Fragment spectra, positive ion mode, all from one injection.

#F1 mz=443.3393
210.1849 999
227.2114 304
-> Ranked ion formulas (unconfirmed): C23H47N4O2S+, score 0.16. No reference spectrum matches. RT = 10.0 min

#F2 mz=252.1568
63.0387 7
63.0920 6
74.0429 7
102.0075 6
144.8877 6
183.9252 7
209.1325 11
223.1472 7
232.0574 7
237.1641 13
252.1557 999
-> Tentative composition C12H23NNaO3+. RT = 12.4 min

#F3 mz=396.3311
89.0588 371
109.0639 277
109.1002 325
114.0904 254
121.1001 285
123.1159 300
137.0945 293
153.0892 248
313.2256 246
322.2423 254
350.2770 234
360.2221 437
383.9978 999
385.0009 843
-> The ion is C20H46NO6+. A better scan would help confirm this. RT = 9.5 min

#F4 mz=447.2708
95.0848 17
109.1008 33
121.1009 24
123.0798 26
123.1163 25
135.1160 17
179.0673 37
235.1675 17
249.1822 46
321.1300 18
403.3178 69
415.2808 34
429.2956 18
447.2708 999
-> Tentative composition C24H40NaO6+. RT = 10.5 min.
Peak assignments: m/z 95.0848 C7H11+; m/z 109.1008 C8H13+; m/z 121.1009 C9H13+; m/z 123.0798 C8H11O+; m/z 123.1163 C9H15+; m/z 135.1160 C10H15+; m/z 179.0673 C8H12NaO3+; m/z 235.1675 C15H23O2+; m/z 249.1822 C14H26NaO2+ (C10H14O4 lost); m/z 321.1300 C15H22NaO6+ (C9H18 lost); m/z 447.2708 precursor

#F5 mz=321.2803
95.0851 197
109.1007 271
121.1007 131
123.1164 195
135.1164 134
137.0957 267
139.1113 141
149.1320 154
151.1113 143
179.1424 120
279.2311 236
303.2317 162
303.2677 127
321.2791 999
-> By mass alone: 151.1113 C10H15O+, 149.1320 C11H17+, 139.1113 C9H15O+, 137.0957 C9H13O+, 135.1164 C10H15+, 123.1164 C9H15+, 121.1007 C9H13+, 109.1007 C8H13+, 95.0851 C7H11+. No formula scored well. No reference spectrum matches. RT = 10.1 min

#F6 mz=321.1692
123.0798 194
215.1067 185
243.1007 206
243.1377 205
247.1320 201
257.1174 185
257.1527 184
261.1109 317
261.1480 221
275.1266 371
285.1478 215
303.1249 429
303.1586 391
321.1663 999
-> Losses from the precursor: H2O to 303.1586, 2 H2O to 285.1478, C2H6O to 275.1266, C2H4O2 to 261.1480. By mass alone: 123.0798 C8H11O+. No formula scored well. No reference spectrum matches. RT = 15.8 min

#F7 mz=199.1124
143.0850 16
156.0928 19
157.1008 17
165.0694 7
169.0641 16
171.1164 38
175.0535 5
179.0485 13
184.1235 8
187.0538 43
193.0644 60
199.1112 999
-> Tentative composition C14H15O+. The call may need more than this one scan. RT = 9.8 min

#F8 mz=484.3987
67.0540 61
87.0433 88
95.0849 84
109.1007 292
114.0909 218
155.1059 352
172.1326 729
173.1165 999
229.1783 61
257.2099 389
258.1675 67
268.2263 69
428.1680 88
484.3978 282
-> Tentative composition C28H54NO5+. RT = 11.0 min.
Peak assignments: m/z 67.0540 C5H7+; m/z 87.0433 C4H7O2+; m/z 95.0849 C7H11+; m/z 109.1007 C8H13+; m/z 114.0909 C6H12NO+; m/z 155.1059 C9H15O2+; m/z 172.1326 C9H18NO2+; m/z 173.1165 C9H17O3+; m/z 229.1783 C13H25O3+; m/z 257.2099 C15H29O3+; m/z 268.2263 C16H30NO2+; m/z 484.3978 precursor

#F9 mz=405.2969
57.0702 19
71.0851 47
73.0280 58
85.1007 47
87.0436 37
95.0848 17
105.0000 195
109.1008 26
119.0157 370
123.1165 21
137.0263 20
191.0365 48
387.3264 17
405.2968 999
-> The ion is C23H42NaO4+. This ion alone may not settle the call. RT = 10.7 min

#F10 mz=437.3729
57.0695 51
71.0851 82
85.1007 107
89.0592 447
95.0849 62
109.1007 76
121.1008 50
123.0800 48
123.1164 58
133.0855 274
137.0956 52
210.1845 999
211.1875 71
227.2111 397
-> Tentative composition C26H49N2O3+. RT = 9.9 min.
Peak assignments: m/z 57.0695 C4H9+; m/z 71.0851 C5H11+; m/z 85.1007 C6H13+; m/z 95.0849 C7H11+; m/z 109.1007 C8H13+; m/z 121.1008 C9H13+; m/z 123.0800 C8H11O+; m/z 123.1164 C9H15+; m/z 137.0956 C9H13O+; m/z 210.1845 C13H24NO+; m/z 227.2111 C13H27N2O+

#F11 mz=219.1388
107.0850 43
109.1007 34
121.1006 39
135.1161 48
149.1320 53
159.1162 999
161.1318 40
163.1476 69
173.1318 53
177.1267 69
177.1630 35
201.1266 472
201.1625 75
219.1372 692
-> By mass alone: 173.1318 C13H17+, 163.1476 C12H19+, 159.1162 C12H15+, 149.1320 C11H17+. No formula scored well. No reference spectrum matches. RT = 9.6 min

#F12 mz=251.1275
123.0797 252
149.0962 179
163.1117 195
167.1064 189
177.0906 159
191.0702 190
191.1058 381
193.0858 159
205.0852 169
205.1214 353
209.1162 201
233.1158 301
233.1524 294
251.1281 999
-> Tentative composition C14H19O4+. The call may need more than this one scan. RT = 15.3 min.
Peak assignments: m/z 123.0797 C8H11O+ (C6H8O3 lost); m/z 149.0962 C10H13O+ (C4H6O3 lost); m/z 163.1117 C11H15O+ (C3H4O3 lost); m/z 167.1064 C10H15O2+ (C4H4O2 lost); m/z 177.0906 C11H13O2+ (C3H6O2 lost); m/z 191.0702 C11H11O3+ (C3H8O lost); m/z 191.1058 C12H15O2+ (C2H4O2 lost); m/z 193.0858 C11H13O3+ (C3H6O lost); m/z 205.0852 C12H13O3+ (C2H6O lost); m/z 205.1214 C13H17O2+ (CH2O2 lost); m/z 209.1162 C12H17O3+ (C2H2O lost); m/z 233.1158 C14H17O3+ (H2O lost); m/z 251.1281 precursor

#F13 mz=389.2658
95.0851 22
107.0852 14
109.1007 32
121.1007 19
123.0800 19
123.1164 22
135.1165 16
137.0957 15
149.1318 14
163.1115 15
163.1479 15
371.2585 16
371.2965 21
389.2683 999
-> By mass alone: 163.1479 C12H19+, 163.1115 C11H15O+, 149.1318 C11H17+, 137.0957 C9H13O+, 135.1165 C10H15+, 123.1164 C9H15+, 123.0800 C8H11O+, 121.1007 C9H13+, 109.1007 C8H13+, 107.0852 C8H11+, 95.0851 C7H11+. Ranked ion formulas (unconfirmed): C22H38NaO4+, score 0.20. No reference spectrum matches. RT = 9.8 min

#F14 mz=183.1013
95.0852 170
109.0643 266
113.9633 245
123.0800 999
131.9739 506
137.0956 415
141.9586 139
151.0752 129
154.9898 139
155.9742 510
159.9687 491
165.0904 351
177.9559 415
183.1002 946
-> C10H15O3+; most likely C10H14O3 as [M+H]+. No structure assigned. RT = 14.9 min.
Peak assignments: m/z 95.0852 C7H11+ (C3H4O3 lost); m/z 109.0643 C7H9O+ (C3H6O2 lost); m/z 123.0800 C8H11O+ (C2H4O2 lost); m/z 137.0956 C9H13O+ (CH2O2 lost); m/z 151.0752 C9H11O2+ (CH4O lost); m/z 165.0904 C10H13O2+ (H2O lost); m/z 183.1002 precursor

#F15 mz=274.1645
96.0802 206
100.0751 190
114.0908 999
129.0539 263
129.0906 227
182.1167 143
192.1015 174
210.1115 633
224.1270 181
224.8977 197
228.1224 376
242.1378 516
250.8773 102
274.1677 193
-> [M+H]+ of C13H23NO5; a weak lead is 6-[(6-methoxy-6-oxohexyl)amino]-6-oxohexanoic acid, COC(=O)CCCCCNC(=O)CCCCC(=O)O or something close to it. RT = 14.2 min.
Peak assignments: m/z 96.0802 C6H10N+ (C7H14O5 lost); m/z 100.0751 C5H10NO+ (C8H14O4 lost); m/z 114.0908 C6H12NO+ (C7H12O4 lost); m/z 129.0539 C6H9O3+ (C7H15NO2 lost); m/z 129.0906 C7H13O2+ (C6H11NO3 lost); m/z 182.1167 C10H16NO2+ (C3H8O3 lost); m/z 192.1015 C11H14NO2+ (C2H10O3 lost); m/z 210.1115 C11H16NO3+ (C2H8O2 lost); m/z 224.1270 C12H18NO3+ (CH6O2 lost); m/z 228.1224 C11H18NO4+ (C2H6O lost); m/z 242.1378 C12H20NO4+ (CH4O lost)
Chance of each structure for C13H23NO5 [M+H]+: 6-[(6-methoxy-6-oxohexyl)amino]-6-oxohexanoic acid, COC(=O)CCCCCNC(=O)CCCCC(=O)O (18%); O=C(O)CCCCCNC(=O)CCCCCC(=O)O (in silico) (4%); none of these (78%)

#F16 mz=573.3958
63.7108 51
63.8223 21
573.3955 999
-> The ion is C29H58NaO9+. This ion alone may not settle the call. RT = 10.6 min

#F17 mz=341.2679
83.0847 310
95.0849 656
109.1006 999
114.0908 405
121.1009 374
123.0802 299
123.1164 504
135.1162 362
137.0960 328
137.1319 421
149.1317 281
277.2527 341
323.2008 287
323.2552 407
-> C20H37O4+; most likely C20H36O4 as [M+H]+. No structure assigned. RT = 9.5 min.
Peak assignments: m/z 83.0847 C6H11+; m/z 95.0849 C7H11+; m/z 109.1006 C8H13+; m/z 121.1009 C9H13+; m/z 123.0802 C8H11O+; m/z 123.1164 C9H15+; m/z 135.1162 C10H15+; m/z 137.0960 C9H13O+; m/z 137.1319 C10H17+; m/z 149.1317 C11H17+ (C9H20O4 lost)

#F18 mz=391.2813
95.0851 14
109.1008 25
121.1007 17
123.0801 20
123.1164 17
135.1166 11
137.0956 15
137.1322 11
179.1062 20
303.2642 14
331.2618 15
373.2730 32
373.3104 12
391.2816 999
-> C22H40NaO4+; most likely C22H40O4 as [M+Na]+. No structure assigned. RT = 10.0 min.
Peak assignments: m/z 95.0851 C7H11+; m/z 109.1008 C8H13+; m/z 121.1007 C9H13+; m/z 123.0801 C8H11O+; m/z 123.1164 C9H15+; m/z 135.1166 C10H15+; m/z 137.0956 C9H13O+; m/z 137.1322 C10H17+; m/z 179.1062 C11H15O2+; m/z 303.2642 C19H36NaO+ (C3H4O3 lost); m/z 331.2618 C22H35O2+ (H5NaO2 lost); m/z 391.2816 precursor

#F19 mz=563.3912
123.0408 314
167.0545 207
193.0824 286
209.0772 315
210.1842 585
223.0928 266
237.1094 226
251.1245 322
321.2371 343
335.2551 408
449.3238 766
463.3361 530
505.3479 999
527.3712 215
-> No formula scored well. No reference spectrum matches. RT = 11.5 min

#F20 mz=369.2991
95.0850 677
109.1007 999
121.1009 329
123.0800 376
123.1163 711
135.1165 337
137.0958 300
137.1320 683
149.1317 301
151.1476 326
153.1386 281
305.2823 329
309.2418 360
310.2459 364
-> C22H41O4+; most likely C22H40O4 as [M+H]+. No structure assigned. RT = 10.0 min.
Peak assignments: m/z 95.0850 C7H11+; m/z 109.1007 C8H13+; m/z 121.1009 C9H13+; m/z 123.0800 C8H11O+; m/z 123.1163 C9H15+; m/z 135.1165 C10H15+; m/z 137.0958 C9H13O+; m/z 137.1320 C10H17+; m/z 149.1317 C11H17+; m/z 151.1476 C11H19+; m/z 305.2823 C21H37O+ (CH2O2 + H2O lost); m/z 309.2418 C19H33O3+ (C3H8O lost)

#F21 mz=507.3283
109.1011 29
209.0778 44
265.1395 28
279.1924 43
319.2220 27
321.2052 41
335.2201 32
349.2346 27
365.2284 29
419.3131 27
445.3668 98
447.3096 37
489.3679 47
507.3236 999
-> By mass alone: 109.1011 C8H13+. No formula scored well. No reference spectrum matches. RT = 10.3 min

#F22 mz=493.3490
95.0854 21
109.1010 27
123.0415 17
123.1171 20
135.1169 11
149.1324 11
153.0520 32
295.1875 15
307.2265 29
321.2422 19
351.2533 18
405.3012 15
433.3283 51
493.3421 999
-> Losses from the precursor: C2H4O2 to 433.3283. By mass alone: 149.1324 C11H17+, 135.1169 C10H15+, 109.1010 C8H13+, 95.0854 C7H11+. No formula scored well. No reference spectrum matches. RT = 11.2 min

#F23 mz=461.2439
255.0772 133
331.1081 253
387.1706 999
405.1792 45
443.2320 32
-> Ranked ion formulas (unconfirmed): C25H34FN2O5+, score 0.10. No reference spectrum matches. RT = 11.1 min

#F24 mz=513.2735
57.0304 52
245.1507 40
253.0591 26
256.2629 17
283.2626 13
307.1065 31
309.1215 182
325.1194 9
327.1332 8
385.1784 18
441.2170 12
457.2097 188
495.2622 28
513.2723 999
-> C28H43NaO5P+; most likely C28H43O5P as [M+Na]+. No structure assigned. RT = 12.3 min.
Peak assignments: m/z 245.1507 C14H22NaO2+; m/z 253.0591 C10H15NaO4P+; m/z 283.2626 C18H35O2+; m/z 307.1065 C14H21NaO4P+; m/z 309.1215 C14H23NaO4P+; m/z 325.1194 C16H22O5P+ (C12H21Na lost); m/z 457.2097 C24H35NaO5P+ (C4H8 lost); m/z 495.2622 C28H41NaO4P+ (H2O lost); m/z 513.2723 precursor

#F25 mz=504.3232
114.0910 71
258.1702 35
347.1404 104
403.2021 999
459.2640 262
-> Losses from the precursor: C2H7N to 459.2640. By mass alone: 114.0910 C6H12NO+. No formula scored well. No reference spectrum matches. RT = 11.0 min

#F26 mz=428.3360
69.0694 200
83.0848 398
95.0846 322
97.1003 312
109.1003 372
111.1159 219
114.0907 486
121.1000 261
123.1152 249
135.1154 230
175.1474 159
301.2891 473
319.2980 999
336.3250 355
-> C24H46NO5+; most likely C24H45NO5 as [M+H]+. No structure assigned. RT = 10.3 min.
Peak assignments: m/z 69.0694 C5H9+; m/z 83.0848 C6H11+; m/z 95.0846 C7H11+; m/z 97.1003 C7H13+; m/z 109.1003 C8H13+; m/z 111.1159 C8H15+; m/z 114.0907 C6H12NO+; m/z 121.1000 C9H13+; m/z 135.1154 C10H15+; m/z 175.1474 C13H19+; m/z 319.2980 C22H39O+ (C2H7NO4 lost); m/z 336.3250 C22H42NO+ (C2H4O4 lost)
Chance of each structure for C24H45NO5 [M+H]+: 2-(icosanoylamino)butanedioic acid, CCCCCCCCCCCCCCCCCCCC(=O)NC(CC(=O)O)C(=O)O (in silico) (12%); none of these (88%)

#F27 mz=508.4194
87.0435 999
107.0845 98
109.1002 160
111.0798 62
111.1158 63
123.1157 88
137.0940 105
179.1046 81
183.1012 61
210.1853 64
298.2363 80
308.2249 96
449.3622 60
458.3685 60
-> Tentative composition C27H58NO7+. RT = 10.7 min.
Peak assignments: m/z 87.0435 C4H7O2+; m/z 107.0845 C8H11+; m/z 109.1002 C8H13+; m/z 111.0798 C7H11O+; m/z 111.1158 C8H15+; m/z 123.1157 C9H15+; m/z 183.1012 C10H15O3+; m/z 210.1853 C13H24NO+
Chance of each structure for C27H54O7 [M+NH4]+: [(2S,3S,4S,5S)-2,3,4,5,6-pentahydroxyhexyl] henicosanoate, CCCCCCCCCCCCCCCCCCCCC(=O)OCC(O)C(O)C(O)C(O)CO (20%); [(2S,3R,4R)-1,2,3,4,5-pentahydroxypentyl] docosanoate, CCCCCCCCCCCCCCCCCCCCCC(=O)OC(O)C(O)C(O)C(O)CO (4%); none of these (76%)

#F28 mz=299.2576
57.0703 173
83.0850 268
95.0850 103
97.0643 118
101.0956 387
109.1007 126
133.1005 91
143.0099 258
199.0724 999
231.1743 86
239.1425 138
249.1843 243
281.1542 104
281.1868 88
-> Tentative composition C18H35O3+. RT = 9.6 min

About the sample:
Source given for the study: environmental samples
Mass spectrometer: Q Exactive
Setting: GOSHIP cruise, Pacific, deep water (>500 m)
Material: deep seawater dissolved organic matter
Project: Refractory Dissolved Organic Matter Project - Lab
Keywords: dissolved organic matter
